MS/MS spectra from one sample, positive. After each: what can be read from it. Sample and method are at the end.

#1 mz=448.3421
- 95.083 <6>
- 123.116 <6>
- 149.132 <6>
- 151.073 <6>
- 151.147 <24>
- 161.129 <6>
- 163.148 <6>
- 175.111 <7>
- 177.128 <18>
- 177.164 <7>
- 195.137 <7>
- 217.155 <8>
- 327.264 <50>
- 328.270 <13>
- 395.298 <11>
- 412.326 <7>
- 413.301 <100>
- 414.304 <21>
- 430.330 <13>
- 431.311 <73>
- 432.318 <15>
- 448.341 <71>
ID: Tentative composition C27H46NO4+. Observed at 8.5 min.
Peak assignments: m/z 448.341 C27H46NO4+ (precursor); m/z 431.311 C27H43O4+ (NH3 lost); m/z 430.330 C27H44NO3+ (H2O lost); m/z 413.301 C27H41O3+ (H2O + NH3 lost); m/z 395.298 C27H39O2+ (2 H2O + NH3 lost); m/z 195.137 C12H19O2+; m/z 177.128 C12H17O+; m/z 175.111 C12H15O+; m/z 163.148 C12H19+; m/z 151.147 C11H19+; m/z 151.073 C9H11O2+; m/z 123.116 C9H15+

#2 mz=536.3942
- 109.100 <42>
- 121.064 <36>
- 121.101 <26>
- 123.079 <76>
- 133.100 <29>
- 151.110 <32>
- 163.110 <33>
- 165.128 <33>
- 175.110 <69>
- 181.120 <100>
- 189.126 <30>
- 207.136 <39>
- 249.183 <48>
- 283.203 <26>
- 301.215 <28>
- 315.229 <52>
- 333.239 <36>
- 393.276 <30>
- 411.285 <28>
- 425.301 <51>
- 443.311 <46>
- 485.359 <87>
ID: Tentative composition C31H54NO6+. A better scan would help confirm this. Observed at 8.6 min.
Peak assignments: m/z 443.311 C28H43O4+ (C3H11NO2 lost); m/z 425.301 C28H41O3+; m/z 333.239 C21H33O3+; m/z 315.229 C21H31O2+; m/z 301.215 C20H29O2+; m/z 283.203 C20H27O+; m/z 249.183 C16H25O2+; m/z 207.136 C13H19O2+; m/z 189.126 C13H17O+; m/z 181.120 C11H17O2+; m/z 175.110 C12H15O+; m/z 165.128 C11H17O+; m/z 163.110 C11H15O+; m/z 151.110 C10H15O+; m/z 123.079 C8H11O+; m/z 121.064 C8H9O+; m/z 109.100 C8H13+
Structure candidates for C31H50O6 [M+NH4]+, most likely first: CC(=O)OC1CC2(C)C(CC(O)C3C4(C)CCC(O)C(C)C4CCC32C)C1C(CCC=C(C)C)C(=O)O, p=0.12; COC(=O)C12CCC(C)C(C)(O)C1C1=CCC3C4(C)CC(O)C(O)C(C)(CO)C4CCC3(C)C1(C)CC2, p=0.03; none of these, p=0.85

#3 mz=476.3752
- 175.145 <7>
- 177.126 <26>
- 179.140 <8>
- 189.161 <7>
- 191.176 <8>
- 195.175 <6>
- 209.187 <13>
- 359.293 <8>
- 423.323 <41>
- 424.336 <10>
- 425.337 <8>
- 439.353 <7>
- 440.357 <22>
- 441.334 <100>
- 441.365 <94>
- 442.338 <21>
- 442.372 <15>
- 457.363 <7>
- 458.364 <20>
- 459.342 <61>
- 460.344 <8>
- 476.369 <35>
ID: Tentative composition C29H50NO4+. Another ion of the same compound would help confirm this. Observed at 8.6 min.
Peak assignments: m/z 476.369 C29H50NO4+ (precursor); m/z 459.342 C29H47O4+ (NH3 lost); m/z 458.364 C29H48NO3+ (H2O lost); m/z 441.334 C29H45O3+ (H2O + NH3 lost); m/z 423.323 C29H43O2+ (2 H2O + NH3 lost); m/z 359.293 C24H39O2+; m/z 209.187 C14H25O+; m/z 195.175 C13H23O+; m/z 177.126 C12H17O+

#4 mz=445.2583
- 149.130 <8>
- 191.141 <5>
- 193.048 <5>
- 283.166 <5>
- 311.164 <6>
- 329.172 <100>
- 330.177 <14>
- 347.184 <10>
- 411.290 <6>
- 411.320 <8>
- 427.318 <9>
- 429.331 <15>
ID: Composition C26H37O6+; not identified further. A better scan would help confirm this. Observed at 8.6 min.
Peak assignments: m/z 347.184 C20H27O5+ (C6H10O lost); m/z 329.172 C20H25O4+; m/z 311.164 C20H23O3+; m/z 283.166 C19H23O2+; m/z 193.048 C10H9O4+; m/z 191.141 C13H19O+

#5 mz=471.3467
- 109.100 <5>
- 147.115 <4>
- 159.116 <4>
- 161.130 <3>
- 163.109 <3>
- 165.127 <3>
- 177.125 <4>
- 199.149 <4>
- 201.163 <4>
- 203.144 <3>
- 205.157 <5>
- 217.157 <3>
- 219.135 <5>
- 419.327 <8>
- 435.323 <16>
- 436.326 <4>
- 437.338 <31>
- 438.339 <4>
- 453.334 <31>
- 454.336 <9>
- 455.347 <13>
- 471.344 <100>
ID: Likely formula C30H46O4 ([M+H]+, ion C30H47O4+). Observed at 8.6 min.
Peak assignments: m/z 471.344 C30H47O4+ (precursor); m/z 453.334 C30H45O3+ (H2O lost); m/z 435.323 C30H43O2+ (2 H2O lost); m/z 219.135 C14H19O2+; m/z 217.157 C15H21O+; m/z 205.157 C14H21O+; m/z 203.144 C14H19O+; m/z 201.163 C15H21+; m/z 199.149 C15H19+; m/z 165.127 C11H17O+; m/z 159.116 C12H15+; m/z 147.115 C11H15+; m/z 109.100 C8H13+

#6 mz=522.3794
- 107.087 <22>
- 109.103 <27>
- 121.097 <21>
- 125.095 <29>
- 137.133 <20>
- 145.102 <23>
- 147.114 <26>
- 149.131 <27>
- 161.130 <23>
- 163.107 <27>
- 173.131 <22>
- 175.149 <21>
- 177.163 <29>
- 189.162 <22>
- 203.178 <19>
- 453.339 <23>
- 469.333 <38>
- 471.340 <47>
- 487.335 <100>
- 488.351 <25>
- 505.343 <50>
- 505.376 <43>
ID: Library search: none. No formula scored well. Fragments with one fitting formula: 107.087 C8H11+. Observed at 8.7 min.

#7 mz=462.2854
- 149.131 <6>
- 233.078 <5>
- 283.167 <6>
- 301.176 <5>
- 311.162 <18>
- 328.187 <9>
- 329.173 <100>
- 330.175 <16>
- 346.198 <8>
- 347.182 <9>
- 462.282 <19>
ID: Tentative composition C26H40NO6+. Observed at 8.7 min.
Peak assignments: m/z 462.282 C26H40NO6+ (precursor); m/z 347.182 C20H27O5+; m/z 346.198 C20H28NO4+; m/z 329.173 C20H25O4+; m/z 301.176 C19H25O3+; m/z 283.167 C19H23O2+; m/z 233.078 C13H13O4+

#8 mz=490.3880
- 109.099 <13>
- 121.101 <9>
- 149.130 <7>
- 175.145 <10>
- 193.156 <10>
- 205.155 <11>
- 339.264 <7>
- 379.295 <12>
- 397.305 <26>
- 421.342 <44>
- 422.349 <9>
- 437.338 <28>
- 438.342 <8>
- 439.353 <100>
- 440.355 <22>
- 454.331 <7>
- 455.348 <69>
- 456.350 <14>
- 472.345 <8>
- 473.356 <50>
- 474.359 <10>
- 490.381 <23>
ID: Likely formula C30H48O4 ([M+NH4]+, ion C30H52NO4+). Observed at 8.7 min.
Peak assignments: m/z 473.356 C30H49O4+ (NH3 lost); m/z 455.348 C30H47O3+ (H2O + NH3 lost); m/z 437.338 C30H45O2+ (2 H2O + NH3 lost); m/z 397.305 C27H41O2+ (C3H11NO2 lost); m/z 379.295 C27H39O+; m/z 109.099 C8H13+

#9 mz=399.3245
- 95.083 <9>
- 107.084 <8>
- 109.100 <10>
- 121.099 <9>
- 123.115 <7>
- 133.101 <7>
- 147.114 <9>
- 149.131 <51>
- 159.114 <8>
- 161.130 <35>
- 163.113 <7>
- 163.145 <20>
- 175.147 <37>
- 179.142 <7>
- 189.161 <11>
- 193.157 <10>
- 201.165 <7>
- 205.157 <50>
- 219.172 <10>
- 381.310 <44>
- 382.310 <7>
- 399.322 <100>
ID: Likely formula C27H42O2 ([M+H]+, ion C27H43O2+). Observed at 8.7 min.
Peak assignments: m/z 399.322 C27H43O2+ (precursor); m/z 219.172 C15H23O+; m/z 205.157 C14H21O+; m/z 201.165 C15H21+; m/z 193.157 C13H21O+; m/z 179.142 C12H19O+; m/z 175.147 C13H19+; m/z 163.113 C11H15O+; m/z 123.115 C9H15+; m/z 109.100 C8H13+; m/z 107.084 C8H11+

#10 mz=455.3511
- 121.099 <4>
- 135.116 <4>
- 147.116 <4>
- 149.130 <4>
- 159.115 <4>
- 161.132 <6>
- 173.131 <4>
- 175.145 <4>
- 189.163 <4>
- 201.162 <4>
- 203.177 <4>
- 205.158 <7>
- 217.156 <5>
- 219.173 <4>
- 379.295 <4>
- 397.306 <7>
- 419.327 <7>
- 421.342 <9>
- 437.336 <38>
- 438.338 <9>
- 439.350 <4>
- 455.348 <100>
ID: Likely formula C30H46O3 ([M+H]+, ion C30H47O3+). Observed at 8.7 min.
Peak assignments: m/z 455.348 C30H47O3+ (precursor); m/z 437.336 C30H45O2+ (H2O lost); m/z 419.327 C30H43O+ (2 H2O lost); m/z 397.306 C27H41O2+ (C3H6O lost); m/z 379.295 C27H39O+ (C3H8O2 lost); m/z 219.173 C15H23O+; m/z 217.156 C15H21O+; m/z 205.158 C14H21O+; m/z 201.162 C15H21+; m/z 173.131 C13H17+; m/z 159.115 C12H15+; m/z 147.116 C11H15+; m/z 135.116 C10H15+

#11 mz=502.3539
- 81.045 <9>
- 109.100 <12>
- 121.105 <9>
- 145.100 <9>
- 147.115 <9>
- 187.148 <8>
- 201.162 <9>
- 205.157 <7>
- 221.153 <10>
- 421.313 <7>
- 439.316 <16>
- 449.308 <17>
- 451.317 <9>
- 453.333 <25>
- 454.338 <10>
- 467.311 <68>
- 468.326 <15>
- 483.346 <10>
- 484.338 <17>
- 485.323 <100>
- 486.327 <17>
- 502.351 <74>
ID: Likely formula C30H44O5 ([M+NH4]+, ion C30H48NO5+). Observed at 8.8 min.
Peak assignments: m/z 502.351 C30H48NO5+ (precursor); m/z 485.323 C30H45O5+ (NH3 lost); m/z 484.338 C30H46NO4+ (H2O lost); m/z 467.311 C30H43O4+ (H2O + NH3 lost); m/z 449.308 C30H41O3+ (2 H2O + NH3 lost); m/z 439.316 C29H43O3+ (CH5NO2 lost); m/z 421.313 C29H41O2+ (CH7NO3 lost); m/z 221.153 C14H21O2+; m/z 205.157 C14H21O+; m/z 201.162 C15H21+; m/z 187.148 C14H19+; m/z 147.115 C11H15+; m/z 145.100 C11H13+; m/z 109.100 C8H13+

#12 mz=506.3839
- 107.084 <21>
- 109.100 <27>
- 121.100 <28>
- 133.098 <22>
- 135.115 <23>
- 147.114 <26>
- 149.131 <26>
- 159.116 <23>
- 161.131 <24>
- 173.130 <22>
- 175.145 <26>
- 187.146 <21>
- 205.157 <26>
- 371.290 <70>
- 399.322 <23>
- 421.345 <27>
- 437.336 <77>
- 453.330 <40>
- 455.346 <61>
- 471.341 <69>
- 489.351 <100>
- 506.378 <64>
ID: Tentative composition C30H52NO5+. Observed at 8.8 min.
Peak assignments: m/z 506.378 C30H52NO5+ (precursor); m/z 489.351 C30H49O5+ (NH3 lost); m/z 471.341 C30H47O4+ (H2O + NH3 lost); m/z 399.322 C27H43O2+; m/z 371.290 C25H39O2+; m/z 205.157 C14H21O+; m/z 187.146 C14H19+; m/z 173.130 C13H17+; m/z 159.116 C12H15+; m/z 109.100 C8H13+; m/z 107.084 C8H11+

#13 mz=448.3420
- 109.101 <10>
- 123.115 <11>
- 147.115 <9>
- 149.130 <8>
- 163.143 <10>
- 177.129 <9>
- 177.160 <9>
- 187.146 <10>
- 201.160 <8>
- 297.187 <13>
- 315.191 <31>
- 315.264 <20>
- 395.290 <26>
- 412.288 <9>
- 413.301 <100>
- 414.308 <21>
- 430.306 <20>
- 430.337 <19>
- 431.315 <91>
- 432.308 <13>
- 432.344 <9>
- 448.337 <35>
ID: Tentative composition C27H46NO4+. Observed at 8.8 min.
Peak assignments: m/z 448.337 C27H46NO4+ (precursor); m/z 432.308 C26H42NO4+ (CH4 lost); m/z 431.315 C27H43O4+ (NH3 lost); m/z 413.301 C27H41O3+ (H2O + NH3 lost); m/z 395.290 C27H39O2+ (2 H2O + NH3 lost); m/z 315.264 C22H35O+; m/z 187.146 C14H19+; m/z 177.129 C12H17O+; m/z 147.115 C11H15+; m/z 123.115 C9H15+; m/z 109.101 C8H13+

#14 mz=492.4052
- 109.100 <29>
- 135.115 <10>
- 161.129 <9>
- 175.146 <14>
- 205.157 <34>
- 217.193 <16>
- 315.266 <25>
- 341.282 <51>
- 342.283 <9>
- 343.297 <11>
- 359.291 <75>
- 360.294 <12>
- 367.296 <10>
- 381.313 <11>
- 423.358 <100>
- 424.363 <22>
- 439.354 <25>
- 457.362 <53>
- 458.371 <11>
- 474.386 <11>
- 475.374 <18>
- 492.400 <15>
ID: Composition C30H54NO4+; not identified further. Observed at 8.8 min.
Peak assignments: m/z 492.400 C30H54NO4+ (precursor); m/z 475.374 C30H51O4+ (NH3 lost); m/z 457.362 C30H49O3+ (H2O + NH3 lost); m/z 439.354 C30H47O2+ (2 H2O + NH3 lost); m/z 381.313 C27H41O+; m/z 359.291 C24H39O2+; m/z 343.297 C24H39O+; m/z 315.266 C22H35O+; m/z 205.157 C14H21O+; m/z 175.146 C13H19+; m/z 135.115 C10H15+; m/z 109.100 C8H13+

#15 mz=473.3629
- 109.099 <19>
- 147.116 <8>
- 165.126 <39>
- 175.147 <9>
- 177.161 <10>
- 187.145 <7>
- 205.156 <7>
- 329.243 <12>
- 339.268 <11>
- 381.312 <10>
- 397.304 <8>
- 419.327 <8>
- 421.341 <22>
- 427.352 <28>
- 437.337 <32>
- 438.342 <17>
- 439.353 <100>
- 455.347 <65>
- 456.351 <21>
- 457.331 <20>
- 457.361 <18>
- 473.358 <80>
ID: Composition C30H49O4+; not identified further. A better scan would help confirm this. Observed at 8.8 min.
Peak assignments: m/z 473.358 C30H49O4+ (precursor); m/z 457.331 C29H45O4+ (CH4 lost); m/z 455.347 C30H47O3+ (H2O lost); m/z 437.337 C30H45O2+ (2 H2O lost); m/z 427.352 C29H47O2+ (CH2O2 lost); m/z 419.327 C30H43O+ (3 H2O lost); m/z 381.312 C27H41O+ (C3H8O3 lost); m/z 339.268 C24H35O+; m/z 329.243 C22H33O2+; m/z 205.156 C14H21O+; m/z 175.147 C13H19+; m/z 165.126 C11H17O+; m/z 147.116 C11H15+; m/z 109.099 C8H13+

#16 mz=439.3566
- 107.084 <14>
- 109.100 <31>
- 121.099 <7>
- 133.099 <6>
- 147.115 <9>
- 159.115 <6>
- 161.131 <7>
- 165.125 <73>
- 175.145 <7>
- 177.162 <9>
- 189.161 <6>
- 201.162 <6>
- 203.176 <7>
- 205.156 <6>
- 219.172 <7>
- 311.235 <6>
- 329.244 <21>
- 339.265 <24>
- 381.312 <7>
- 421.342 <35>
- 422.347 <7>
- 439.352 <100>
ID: Composition C30H47O2+; not identified further. Observed at 8.9 min.
Peak assignments: m/z 439.352 C30H47O2+ (precursor); m/z 421.342 C30H45O+ (H2O lost); m/z 381.312 C27H41O+ (C3H6O lost); m/z 339.265 C24H35O+; m/z 329.244 C22H33O2+; m/z 311.235 C22H31O+; m/z 219.172 C15H23O+; m/z 205.156 C14H21O+; m/z 201.162 C15H21+; m/z 159.115 C12H15+; m/z 147.115 C11H15+; m/z 109.100 C8H13+; m/z 107.084 C8H11+

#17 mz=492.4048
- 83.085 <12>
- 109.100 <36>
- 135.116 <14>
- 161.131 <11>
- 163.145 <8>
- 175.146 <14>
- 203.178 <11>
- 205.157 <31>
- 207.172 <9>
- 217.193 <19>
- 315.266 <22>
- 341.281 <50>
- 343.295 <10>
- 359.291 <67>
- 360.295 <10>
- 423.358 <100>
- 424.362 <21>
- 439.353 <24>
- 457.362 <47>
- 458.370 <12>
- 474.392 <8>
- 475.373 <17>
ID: Composition C30H54NO4+; not identified further. Observed at 8.9 min.
Peak assignments: m/z 475.373 C30H51O4+ (NH3 lost); m/z 474.392 C30H52NO3+ (H2O lost); m/z 457.362 C30H49O3+ (H2O + NH3 lost); m/z 439.353 C30H47O2+ (2 H2O + NH3 lost); m/z 359.291 C24H39O2+; m/z 343.295 C24H39O+; m/z 315.266 C22H35O+; m/z 207.172 C14H23O+; m/z 205.157 C14H21O+; m/z 175.146 C13H19+; m/z 135.116 C10H15+; m/z 109.100 C8H13+; m/z 83.085 C6H11+

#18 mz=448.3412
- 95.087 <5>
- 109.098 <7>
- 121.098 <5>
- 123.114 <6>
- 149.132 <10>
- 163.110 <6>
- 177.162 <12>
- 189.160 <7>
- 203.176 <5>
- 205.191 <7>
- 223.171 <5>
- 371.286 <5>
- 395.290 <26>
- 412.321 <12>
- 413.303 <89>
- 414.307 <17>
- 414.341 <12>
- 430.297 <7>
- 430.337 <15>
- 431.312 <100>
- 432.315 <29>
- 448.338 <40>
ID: Likely formula C27H42O4 ([M+NH4]+, ion C27H46NO4+). Observed at 8.9 min.
Peak assignments: m/z 448.338 C27H46NO4+ (precursor); m/z 431.312 C27H43O4+ (NH3 lost); m/z 413.303 C27H41O3+ (H2O + NH3 lost); m/z 412.321 C27H42NO2+ (2 H2O lost); m/z 395.290 C27H39O2+ (2 H2O + NH3 lost); m/z 223.171 C14H23O2+; m/z 163.110 C11H15O+; m/z 95.087 C7H11+

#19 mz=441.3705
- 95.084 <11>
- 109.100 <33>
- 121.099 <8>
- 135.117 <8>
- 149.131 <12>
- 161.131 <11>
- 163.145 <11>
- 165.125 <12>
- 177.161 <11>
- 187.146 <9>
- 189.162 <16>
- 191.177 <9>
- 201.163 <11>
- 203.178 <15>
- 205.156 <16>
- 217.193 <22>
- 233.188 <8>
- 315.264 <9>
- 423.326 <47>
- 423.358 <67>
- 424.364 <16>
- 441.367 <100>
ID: Likely formula C30H48O2 ([M+H]+, ion C30H49O2+). Likely class: Prenol lipids. Observed at 8.9 min.
Peak assignments: m/z 441.367 C30H49O2+ (precursor); m/z 423.358 C30H47O+ (H2O lost); m/z 315.264 C22H35O+; m/z 233.188 C16H25O+; m/z 205.156 C14H21O+; m/z 201.163 C15H21+; m/z 187.146 C14H19+; m/z 165.125 C11H17O+; m/z 135.117 C10H15+; m/z 109.100 C8H13+; m/z 95.084 C7H11+

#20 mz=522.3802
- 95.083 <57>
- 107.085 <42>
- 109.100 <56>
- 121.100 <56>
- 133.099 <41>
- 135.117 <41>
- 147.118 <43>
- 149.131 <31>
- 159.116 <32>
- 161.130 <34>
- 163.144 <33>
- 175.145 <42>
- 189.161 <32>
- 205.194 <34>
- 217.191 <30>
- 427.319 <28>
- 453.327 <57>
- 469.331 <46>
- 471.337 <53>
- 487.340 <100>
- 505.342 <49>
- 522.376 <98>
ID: Tentative composition C30H52NO6+. Observed at 8.9 min.
Peak assignments: m/z 522.376 C30H52NO6+ (precursor); m/z 487.340 C30H47O5+ (H2O + NH3 lost); m/z 469.331 C30H45O4+ (2 H2O + NH3 lost); m/z 427.319 C28H43O3+ (C2H9NO3 lost); m/z 159.116 C12H15+; m/z 147.118 C11H15+; m/z 135.117 C10H15+; m/z 109.100 C8H13+; m/z 107.085 C8H11+

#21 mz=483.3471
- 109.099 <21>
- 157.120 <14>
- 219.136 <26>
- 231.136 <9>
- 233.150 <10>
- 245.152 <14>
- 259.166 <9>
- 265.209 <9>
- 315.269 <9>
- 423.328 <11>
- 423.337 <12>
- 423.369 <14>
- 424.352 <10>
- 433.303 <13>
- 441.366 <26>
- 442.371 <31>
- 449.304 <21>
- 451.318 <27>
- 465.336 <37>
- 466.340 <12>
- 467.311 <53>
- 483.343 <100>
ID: Tentative composition C31H47O4+. Observed at 9.0 min.
Peak assignments: m/z 483.343 C31H47O4+ (precursor); m/z 467.311 C30H43O4+ (CH4 lost); m/z 465.336 C31H45O3+ (H2O lost); m/z 451.318 C30H43O3+ (CH4O lost); m/z 449.304 C30H41O3+ (CH6O lost); m/z 423.328 C29H43O2+ (C2H4O2 lost); m/z 315.269 C22H35O+; m/z 259.166 C17H23O2+; m/z 245.152 C16H21O2+; m/z 231.136 C15H19O2+; m/z 219.136 C14H19O2+

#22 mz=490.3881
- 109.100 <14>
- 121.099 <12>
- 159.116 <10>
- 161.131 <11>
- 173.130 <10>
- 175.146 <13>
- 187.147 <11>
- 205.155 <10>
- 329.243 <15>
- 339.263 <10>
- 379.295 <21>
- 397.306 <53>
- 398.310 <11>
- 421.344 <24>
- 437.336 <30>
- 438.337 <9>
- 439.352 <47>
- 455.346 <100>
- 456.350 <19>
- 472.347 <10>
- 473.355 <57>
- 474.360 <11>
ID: Tentative composition C30H52NO4+. Observed at 9.0 min.
Peak assignments: m/z 455.346 C30H47O3+ (H2O + NH3 lost); m/z 437.336 C30H45O2+ (2 H2O + NH3 lost); m/z 397.306 C27H41O2+ (C3H11NO2 lost); m/z 379.295 C27H39O+; m/z 329.243 C22H33O2+; m/z 187.147 C14H19+; m/z 175.146 C13H19+; m/z 173.130 C13H17+; m/z 159.116 C12H15+; m/z 109.100 C8H13+

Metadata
Sample origin: Euphorbia platyclada
Acquired on: Maxis II q-TOF
Preparation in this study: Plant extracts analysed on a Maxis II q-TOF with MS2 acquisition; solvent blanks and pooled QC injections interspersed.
Data set: Various plant parts
Accession: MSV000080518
